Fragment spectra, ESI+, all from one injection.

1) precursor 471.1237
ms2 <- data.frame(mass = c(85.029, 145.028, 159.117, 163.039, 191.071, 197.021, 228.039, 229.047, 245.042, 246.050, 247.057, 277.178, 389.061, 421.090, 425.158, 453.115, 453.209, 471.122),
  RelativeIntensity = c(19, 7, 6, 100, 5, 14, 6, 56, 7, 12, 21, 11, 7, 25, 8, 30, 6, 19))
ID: Mass differences fit H2O to 453.115. Low-mass fragments fit 159.117 C12H15+, 85.029 C4H5O2+. No formula scored well. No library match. RT = 3.4 min

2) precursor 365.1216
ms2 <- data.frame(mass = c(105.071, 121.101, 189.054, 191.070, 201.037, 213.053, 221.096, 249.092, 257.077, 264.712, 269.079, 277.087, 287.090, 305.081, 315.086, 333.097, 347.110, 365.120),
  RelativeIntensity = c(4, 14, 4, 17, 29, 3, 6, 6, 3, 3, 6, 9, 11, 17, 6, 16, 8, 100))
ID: Mass differences fit CH4O to 333.097. Low-mass fragments fit 121.101 C9H13+. No formula scored well. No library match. RT = 3.4 min

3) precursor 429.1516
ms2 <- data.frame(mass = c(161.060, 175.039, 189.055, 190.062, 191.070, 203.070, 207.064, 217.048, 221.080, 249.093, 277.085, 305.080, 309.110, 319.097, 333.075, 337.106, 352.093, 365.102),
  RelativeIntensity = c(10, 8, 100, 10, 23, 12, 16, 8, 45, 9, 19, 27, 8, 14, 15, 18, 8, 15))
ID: Best ion formula, uncertain: C21H26NaO8+. RT = 3.4 min.
Peak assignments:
- 161.060 C10H9O2+
- 175.039 C10H7O3+
- 189.055 C11H9O3+
- 191.070 C11H11O3+
- 203.070 C12H11O3+
- 217.048 C10H10NaO4+
- 277.085 C18H13O3+
- 305.080 C19H13O4+
- 309.110 C17H18NaO4+
- 319.097 C20H15O4+
- 337.106 C18H18NaO5+ (C3H8O3 lost)

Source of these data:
Sample origin: Stachytarpheta cayennensis
Acquired on: Q Exactive
Preparation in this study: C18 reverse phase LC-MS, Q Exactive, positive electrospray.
Sample: extract: methanol-water (4:1); method: C18 reverse phase, positive mode, Q Exactive; material: plant; latitude and longitude as deposited: 21.63 N, 158.04 W
Project: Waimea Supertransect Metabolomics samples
